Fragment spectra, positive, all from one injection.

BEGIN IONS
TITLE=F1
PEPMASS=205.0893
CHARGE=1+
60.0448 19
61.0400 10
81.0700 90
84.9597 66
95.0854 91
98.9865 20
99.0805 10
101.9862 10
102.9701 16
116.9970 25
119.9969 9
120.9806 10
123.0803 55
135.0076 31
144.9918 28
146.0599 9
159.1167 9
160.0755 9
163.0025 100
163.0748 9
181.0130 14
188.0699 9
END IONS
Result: Best ion formula, uncertain: C9H17O3S+. Some main peaks are unassigned, so the spectrum may be mixed. Observed at 2.8 min.

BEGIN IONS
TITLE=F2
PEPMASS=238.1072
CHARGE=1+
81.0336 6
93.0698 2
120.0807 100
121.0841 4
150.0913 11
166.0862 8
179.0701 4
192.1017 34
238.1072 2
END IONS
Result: Ion C12H16NO4+, likely [M+H]+ of C12H15NO4; structure open. Observed at 2.8 min.
Candidates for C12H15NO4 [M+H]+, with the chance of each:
- N-lactoyl-phenylalanine, CC(O)C(=O)NC(Cc1ccccc1)C(=O)O: 21%
- something else: 79%
Peak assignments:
- 238.1072 precursor
- 192.1017 C11H14NO2+
- 166.0862 C9H12NO2+
- 150.0913 C9H12NO+
- 120.0807 C8H10N+
- 81.0336 C5H5O+

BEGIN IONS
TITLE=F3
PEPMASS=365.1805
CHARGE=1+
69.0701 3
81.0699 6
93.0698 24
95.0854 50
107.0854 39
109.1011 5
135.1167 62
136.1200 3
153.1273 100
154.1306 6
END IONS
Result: Ion C16H29O9+, likely [M+H]+ of C16H28O9; structure open. Observed at 2.8 min.
Peak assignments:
- 153.1273 C10H17O+
- 135.1167 C10H15+
- 109.1011 C8H13+
- 107.0854 C8H11+
- 95.0854 C7H11+
- 93.0698 C7H9+
- 81.0699 C6H9+

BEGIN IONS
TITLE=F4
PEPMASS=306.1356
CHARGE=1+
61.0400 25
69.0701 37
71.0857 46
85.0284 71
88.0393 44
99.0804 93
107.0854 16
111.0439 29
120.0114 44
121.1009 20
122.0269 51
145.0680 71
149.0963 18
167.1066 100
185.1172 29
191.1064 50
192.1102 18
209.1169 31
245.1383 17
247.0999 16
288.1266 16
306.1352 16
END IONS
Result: Best ion formula, uncertain: C13H24NO5S+. A better scan would help confirm this. Observed at 2.8 min.
Peak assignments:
- 306.1352 precursor
- 288.1266 C13H22NO4S+
- 247.0999 C11H19O4S+
- 245.1383 C12H21O5+
- 209.1169 C12H17O3+
- 191.1064 C12H15O2+
- 185.1172 C10H17O3+
- 167.1066 C10H15O2+
- 149.0963 C10H13O+
- 145.0680 C7H13OS+
- 122.0269 C3H8NO2S+
- 121.1009 C9H13+
- 120.0114 C3H6NO2S+
- 111.0439 C6H7O2+
- 107.0854 C8H11+
- 99.0804 C6H11O+
- 88.0393 C3H6NO2+
- 85.0284 C4H5O2+
- 71.0857 C5H11+
- 69.0701 C5H9+

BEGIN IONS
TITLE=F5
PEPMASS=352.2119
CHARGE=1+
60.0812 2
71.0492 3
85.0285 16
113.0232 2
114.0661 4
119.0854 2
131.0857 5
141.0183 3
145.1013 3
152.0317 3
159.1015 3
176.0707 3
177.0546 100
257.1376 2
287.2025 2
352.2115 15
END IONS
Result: Best ion formula, uncertain: C19H30NO5+. Observed at 2.8 min.
Peak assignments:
- 352.2115 precursor
- 177.0546 C10H9O3+
- 131.0857 C10H11+
- 85.0285 C4H5O2+

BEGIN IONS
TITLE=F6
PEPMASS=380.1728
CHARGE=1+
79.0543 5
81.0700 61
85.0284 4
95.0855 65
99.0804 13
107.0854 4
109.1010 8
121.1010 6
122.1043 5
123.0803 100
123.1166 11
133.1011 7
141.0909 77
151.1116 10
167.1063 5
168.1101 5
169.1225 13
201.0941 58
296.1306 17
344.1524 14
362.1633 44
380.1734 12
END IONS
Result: Mass differences fit H2O to 362.1633, 2 H2O to 344.1524. Tentative formulas, best first: C16H30NO7S+ (95% of fragment height). Top candidate: [M+H]+ of C16H29NO7S. Assuming C16H30NO7S+: main product ions: 362.1633 C16H28NO6S+, 344.1524 C16H26NO5S+, 296.1306 C15H22NO3S+, 201.0941 C10H17O2S+, 169.1225 C10H17O2+, 167.1063 C10H15O2+, 151.1116 C10H15O+, 141.0909 C8H13O2+, 133.1011 C10H13+, 123.1166 C9H15+, 123.0803 C8H11O+, 121.1010 C9H13+, 109.1010 C8H13+, 107.0854 C8H11+, 99.0804 C6H11O+, 95.0855 C7H11+, 85.0284 C4H5O2+, 81.0700 C6H9+, 79.0543 C6H7+. Observed at 2.8 min.

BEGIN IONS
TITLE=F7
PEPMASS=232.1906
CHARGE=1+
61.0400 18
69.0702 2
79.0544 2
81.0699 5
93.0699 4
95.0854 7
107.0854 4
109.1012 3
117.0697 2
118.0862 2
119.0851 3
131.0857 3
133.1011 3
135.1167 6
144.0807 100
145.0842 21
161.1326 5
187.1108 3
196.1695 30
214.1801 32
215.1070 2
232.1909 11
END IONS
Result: Best ion formula, uncertain: C12H26NO3+. Some main peaks are unassigned, so the spectrum may be mixed. Observed at 2.8 min.

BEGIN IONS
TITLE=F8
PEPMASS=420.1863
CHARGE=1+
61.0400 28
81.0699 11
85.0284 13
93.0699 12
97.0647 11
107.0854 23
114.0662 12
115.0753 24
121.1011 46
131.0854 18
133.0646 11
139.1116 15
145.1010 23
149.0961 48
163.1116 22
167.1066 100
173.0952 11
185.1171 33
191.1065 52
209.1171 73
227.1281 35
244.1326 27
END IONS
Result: Ion formula C18H30NO10+; adduct and structure open. A better scan would help confirm this. Observed at 2.8 min.
Peak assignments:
- 244.1326 C15H18NO2+
- 227.1281 C12H19O4+
- 209.1171 C12H17O3+
- 191.1065 C12H15O2+
- 185.1171 C10H17O3+
- 173.0952 C12H13O+
- 167.1066 C10H15O2+
- 163.1116 C11H15O+
- 149.0961 C10H13O+
- 145.1010 C11H13+
- 139.1116 C9H15O+
- 133.0646 C9H9O+
- 131.0854 C10H11+
- 121.1011 C9H13+
- 115.0753 C6H11O2+
- 107.0854 C8H11+
- 97.0647 C6H9O+
- 93.0699 C7H9+
- 85.0284 C4H5O2+
- 81.0699 C6H9+

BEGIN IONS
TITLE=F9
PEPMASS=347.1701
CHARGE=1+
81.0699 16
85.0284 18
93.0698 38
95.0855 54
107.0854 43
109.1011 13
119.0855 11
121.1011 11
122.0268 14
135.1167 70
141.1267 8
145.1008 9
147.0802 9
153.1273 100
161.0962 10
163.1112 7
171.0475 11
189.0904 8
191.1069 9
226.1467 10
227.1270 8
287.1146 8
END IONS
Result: Ion C16H27O8+, likely [M+H]+ of C16H26O8; structure open. Observed at 2.9 min.
Peak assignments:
- 227.1270 C12H19O4+
- 189.0904 C12H13O2+
- 163.1112 C11H15O+
- 161.0962 C11H13O+
- 153.1273 C10H17O+
- 147.0802 C10H11O+
- 145.1008 C11H13+
- 141.1267 C9H17O+
- 135.1167 C10H15+
- 121.1011 C9H13+
- 119.0855 C9H11+
- 109.1011 C8H13+
- 107.0854 C8H11+
- 95.0855 C7H11+
- 93.0698 C7H9+
- 85.0284 C4H5O2+
- 81.0699 C6H9+

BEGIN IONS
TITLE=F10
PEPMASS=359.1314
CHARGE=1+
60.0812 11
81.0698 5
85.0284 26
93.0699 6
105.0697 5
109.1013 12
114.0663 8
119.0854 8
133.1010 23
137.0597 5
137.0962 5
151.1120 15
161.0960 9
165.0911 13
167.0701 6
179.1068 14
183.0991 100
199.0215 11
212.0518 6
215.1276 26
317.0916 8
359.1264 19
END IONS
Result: Ion C14H24NaO9+, likely [M+Na]+ of C14H24O9; structure open. A better scan would help confirm this. Observed at 3.0 min.
Peak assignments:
- 215.1276 C11H19O4+
- 199.0215 C6H8NaO6+
- 183.0991 C8H16NaO3+
- 179.1068 C11H15O2+
- 167.0701 C9H11O3+
- 165.0911 C10H13O2+
- 161.0960 C11H13O+
- 151.1120 C10H15O+
- 137.0962 C9H13O+
- 137.0597 C8H9O2+
- 133.1010 C10H13+
- 119.0854 C9H11+
- 109.1013 C8H13+
- 105.0697 C8H9+
- 93.0699 C7H9+
- 85.0284 C4H5O2+
- 81.0698 C6H9+

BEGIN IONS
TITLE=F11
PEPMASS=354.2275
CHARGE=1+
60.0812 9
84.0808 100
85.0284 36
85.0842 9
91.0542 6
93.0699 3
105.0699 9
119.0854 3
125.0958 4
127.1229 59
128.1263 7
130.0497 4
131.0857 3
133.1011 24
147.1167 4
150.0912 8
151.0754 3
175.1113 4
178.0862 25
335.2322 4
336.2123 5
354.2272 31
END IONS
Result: Ion C19H32NO5+, likely [M+H]+ of C19H31NO5; structure open. Likely class: Fatty Acyls. Observed at 3.0 min.
Peak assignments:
- 354.2272 precursor
- 178.0862 C10H12NO2+
- 175.1113 C12H15O+
- 150.0912 C9H12NO+
- 133.1011 C10H13+
- 130.0497 C5H8NO3+
- 105.0699 C8H9+
- 91.0542 C7H7+
- 85.0284 C4H5O2+
- 84.0808 C5H10N+
- 60.0812 C3H10N+

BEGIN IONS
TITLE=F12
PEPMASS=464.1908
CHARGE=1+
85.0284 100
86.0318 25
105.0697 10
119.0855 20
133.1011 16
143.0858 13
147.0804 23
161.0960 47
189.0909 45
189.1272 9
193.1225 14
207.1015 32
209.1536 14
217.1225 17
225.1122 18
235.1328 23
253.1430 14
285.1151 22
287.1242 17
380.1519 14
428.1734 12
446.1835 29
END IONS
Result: Small ions: 143.0858 C11H11+, 133.1011 C10H13+, 119.0855 C9H11+, 105.0697 C8H9+, 85.0284 C4H5O2+. Observed at 3.0 min.

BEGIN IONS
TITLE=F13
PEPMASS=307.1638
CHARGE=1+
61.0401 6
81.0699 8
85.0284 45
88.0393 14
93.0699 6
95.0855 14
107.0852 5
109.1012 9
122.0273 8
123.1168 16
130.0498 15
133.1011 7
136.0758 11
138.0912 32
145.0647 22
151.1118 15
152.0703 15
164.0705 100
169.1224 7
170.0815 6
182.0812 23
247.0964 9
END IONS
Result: Tentative formulas, best first: C16H23N2O4+ (97% of fragment height). Top candidate: [M+H]+ of C16H22N2O4. Assuming C16H23N2O4+: fragment formulas: 247.0964 C14H15O4+, 182.0812 C9H12NO3+, 170.0815 C8H12NO3+, 169.1224 C10H17O2+, 164.0705 C9H10NO2+, 152.0703 C8H10NO2+, 151.1118 C10H15O+, 145.0647 C10H9O+, 138.0912 C8H12NO+, 136.0758 C8H10NO+, 133.1011 C10H13+, 130.0498 C5H8NO3+, 123.1168 C9H15+, 109.1012 C8H13+, 107.0852 C8H11+, 95.0855 C7H11+, 93.0699 C7H9+, 88.0393 C3H6NO2+, 85.0284 C4H5O2+, 81.0699 C6H9+. Observed at 3.0 min.

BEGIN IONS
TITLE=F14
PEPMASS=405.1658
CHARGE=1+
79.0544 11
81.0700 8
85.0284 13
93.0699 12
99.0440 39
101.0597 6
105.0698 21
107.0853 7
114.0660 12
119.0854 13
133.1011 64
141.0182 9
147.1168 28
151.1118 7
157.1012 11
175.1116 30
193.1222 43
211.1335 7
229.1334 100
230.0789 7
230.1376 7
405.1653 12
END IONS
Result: Best ion formula, uncertain: C20H25N2O7+. Observed at 3.0 min.
Peak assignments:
- 405.1653 precursor
- 229.1334 C14H17N2O+
- 211.1335 C12H19O3+
- 193.1222 C12H17O2+
- 175.1116 C12H15O+
- 157.1012 C12H13+
- 151.1118 C10H15O+
- 147.1168 C11H15+
- 141.0182 C6H5O4+
- 133.1011 C10H13+
- 119.0854 C9H11+
- 107.0853 C8H11+
- 105.0698 C8H9+
- 101.0597 C5H9O2+
- 99.0440 C5H7O2+
- 93.0699 C7H9+
- 85.0284 C4H5O2+
- 81.0700 C6H9+
- 79.0544 C6H7+

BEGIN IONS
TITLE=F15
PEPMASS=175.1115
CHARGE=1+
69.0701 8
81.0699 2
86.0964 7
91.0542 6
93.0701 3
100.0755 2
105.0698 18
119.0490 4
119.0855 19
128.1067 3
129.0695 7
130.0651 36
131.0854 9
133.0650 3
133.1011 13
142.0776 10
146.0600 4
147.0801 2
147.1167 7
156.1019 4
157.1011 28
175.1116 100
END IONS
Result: Mass differences fit H2O to 157.1011, CO to 147.1167, C2H2O to 133.1011, C2H6O to 129.0695. Small ions: 157.1011 C12H13+, 147.1167 C11H15+, 133.1011 C10H13+, 131.0854 C10H11+, 130.0651 C9H8N+, 129.0695 C10H9+, 119.0855 C9H11+, 105.0698 C8H9+, 93.0701 C7H9+, 91.0542 C7H7+, 81.0699 C6H9+, 69.0701 C5H9+. Commonly read as 130.0651 (indole methylene), 91.0542 (benzyl or tropylium), though other structures fit. Observed at 3.1 min.

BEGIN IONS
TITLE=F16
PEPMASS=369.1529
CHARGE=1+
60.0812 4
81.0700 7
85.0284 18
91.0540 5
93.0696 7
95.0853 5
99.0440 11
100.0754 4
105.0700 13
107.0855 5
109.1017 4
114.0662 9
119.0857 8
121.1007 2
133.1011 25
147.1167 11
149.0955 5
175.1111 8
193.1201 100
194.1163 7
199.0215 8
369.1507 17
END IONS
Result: Ion C16H26NaO8+, likely [M+Na]+ of C16H26O8; structure open. Observed at 3.1 min.
Peak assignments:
- 369.1507 precursor
- 199.0215 C6H8NaO6+
- 193.1201 C10H18NaO2+
- 175.1111 C12H15O+
- 149.0955 C10H13O+
- 147.1167 C11H15+
- 133.1011 C10H13+
- 119.0857 C9H11+
- 107.0855 C8H11+
- 105.0700 C8H9+
- 99.0440 C5H7O2+
- 95.0853 C7H11+
- 93.0696 C7H9+
- 91.0540 C7H7+
- 85.0284 C4H5O2+
- 81.0700 C6H9+

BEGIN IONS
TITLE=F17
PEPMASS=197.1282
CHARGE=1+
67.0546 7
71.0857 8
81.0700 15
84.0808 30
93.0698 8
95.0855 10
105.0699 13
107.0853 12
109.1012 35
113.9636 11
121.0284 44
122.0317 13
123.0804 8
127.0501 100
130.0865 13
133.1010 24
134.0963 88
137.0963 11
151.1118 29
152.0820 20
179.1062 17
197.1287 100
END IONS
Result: Ion C10H17N2O2+, likely [M+H]+ of C10H16N2O2; structure open. Observed at 3.1 min.
Candidates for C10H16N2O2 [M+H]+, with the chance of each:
- alpha-Amino-1H-pyrrole-1-hexanoic acid, NC(CCCCn1cccc1)C(=O)O: 32%
- Amyclenomycin, NC1C=CC(CCC(N)C(=O)O)C=C1: 6%
- something else: 62%
Peak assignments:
- 197.1287 precursor
- 137.0963 C9H13O+
- 134.0963 C9H12N+
- 130.0865 C6H12NO2+
- 127.0501 C5H7N2O2+
- 123.0804 C8H11O+
- 109.1012 C8H13+
- 107.0853 C8H11+
- 105.0699 C8H9+
- 95.0855 C7H11+
- 93.0698 C7H9+
- 84.0808 C5H10N+
- 81.0700 C6H9+
- 71.0857 C5H11+
- 67.0546 C5H7+

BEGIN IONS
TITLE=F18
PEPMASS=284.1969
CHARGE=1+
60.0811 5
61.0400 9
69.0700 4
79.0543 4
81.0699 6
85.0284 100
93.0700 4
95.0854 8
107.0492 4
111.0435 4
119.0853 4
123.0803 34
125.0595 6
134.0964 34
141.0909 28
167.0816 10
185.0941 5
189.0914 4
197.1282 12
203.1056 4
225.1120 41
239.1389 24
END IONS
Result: Mass differences fit C2H7N to 239.1389. Small ions: 167.0816 C8H11N2O2+, 141.0909 C8H13O2+, 134.0964 C9H12N+, 125.0595 C7H9O2+, 123.0803 C8H11O+, 95.0854 C7H11+, 85.0284 C4H5O2+, 81.0699 C6H9+, 60.0811 C3H10N+. Commonly read as 85.0284 (the acylcarnitine marker), though other structures fit. Observed at 3.1 min.

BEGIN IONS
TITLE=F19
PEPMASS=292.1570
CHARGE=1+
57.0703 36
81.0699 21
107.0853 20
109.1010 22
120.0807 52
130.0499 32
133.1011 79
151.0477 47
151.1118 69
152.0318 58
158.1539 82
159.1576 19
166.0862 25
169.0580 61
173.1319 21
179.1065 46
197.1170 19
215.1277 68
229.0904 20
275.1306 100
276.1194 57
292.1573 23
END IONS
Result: Best ion formula, uncertain: C13H26NO4S+. Observed at 3.1 min.
Peak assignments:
- 292.1573 precursor
- 275.1306 C13H23O4S+
- 215.1277 C11H19O4+
- 197.1170 C11H17O3+
- 179.1065 C11H15O2+
- 158.1539 C9H20NO+
- 151.1118 C10H15O+
- 133.1011 C10H13+
- 109.1010 C8H13+
- 107.0853 C8H11+
- 81.0699 C6H9+
- 57.0703 C4H9+

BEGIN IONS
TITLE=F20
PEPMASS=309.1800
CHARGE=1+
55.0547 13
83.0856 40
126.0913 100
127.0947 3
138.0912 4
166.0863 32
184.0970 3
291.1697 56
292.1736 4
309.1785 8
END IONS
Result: Best ion formula, uncertain: C16H25N2O4+. This spectrum alone may not be enough to confirm it. Observed at 3.1 min.
Peak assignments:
- 309.1785 precursor
- 291.1697 C16H23N2O3+
- 166.0863 C9H12NO2+
- 138.0912 C8H12NO+
- 126.0913 C7H12NO+
- 83.0856 C6H11+
- 55.0547 C4H7+

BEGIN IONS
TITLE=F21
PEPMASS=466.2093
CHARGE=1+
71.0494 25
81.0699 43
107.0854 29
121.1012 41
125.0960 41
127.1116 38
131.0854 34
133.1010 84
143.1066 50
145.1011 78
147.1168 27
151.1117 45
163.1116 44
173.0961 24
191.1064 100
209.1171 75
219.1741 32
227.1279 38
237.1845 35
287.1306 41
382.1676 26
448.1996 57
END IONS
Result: Mass differences fit H2O to 448.1996. Tentative formulas, best first: C22H33N3O6P+ (100% of fragment height). Top candidate: [M+H]+ of C22H32N3O6P. Assuming C22H33N3O6P+: assigned ions: 448.1996 C22H31N3O5P+, 237.1845 C15H25O2+, 219.1741 C15H23O+, 209.1171 C12H17O3+, 191.1064 C12H15O2+, 173.0961 C12H13O+, 163.1116 C11H15O+, 151.1117 C10H15O+, 147.1168 C11H15+, 145.1011 C11H13+, 143.1066 C8H15O2+, 133.1010 C10H13+, 131.0854 C10H11+, 127.1116 C8H15O+, 125.0960 C8H13O+, 121.1012 C9H13+, 107.0854 C8H11+, 81.0699 C6H9+, 71.0494 C4H7O+. Observed at 3.2 min.

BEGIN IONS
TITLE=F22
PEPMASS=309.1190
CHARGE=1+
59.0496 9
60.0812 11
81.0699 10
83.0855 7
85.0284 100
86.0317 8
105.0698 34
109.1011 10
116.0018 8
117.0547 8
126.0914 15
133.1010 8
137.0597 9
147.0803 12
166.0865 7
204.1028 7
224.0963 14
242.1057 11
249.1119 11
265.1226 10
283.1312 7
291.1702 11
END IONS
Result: Small ions: 166.0865 C9H12NO2+, 133.1010 C10H13+, 126.0914 C7H12NO+, 117.0547 C5H9O3+, 109.1011 C8H13+, 105.0698 C8H9+, 85.0284 C4H5O2+, 83.0855 C6H11+, 81.0699 C6H9+, 60.0812 C3H10N+, 59.0496 C3H7O+. Commonly read as 85.0284 (the acylcarnitine marker), though other structures fit. Tentative formulas, best first: C13H17N4O5+ (65% of fragment height). Observed at 3.2 min.

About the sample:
Species: Homo sapiens
Acquired on: Q Exactive
This injection: clinical group: type 1 diabetes, overweight; method: C18 RP-UHPLC, positive mode, Q Exactive; material: urine
Data set: IIN - Seed Urine Data
Repository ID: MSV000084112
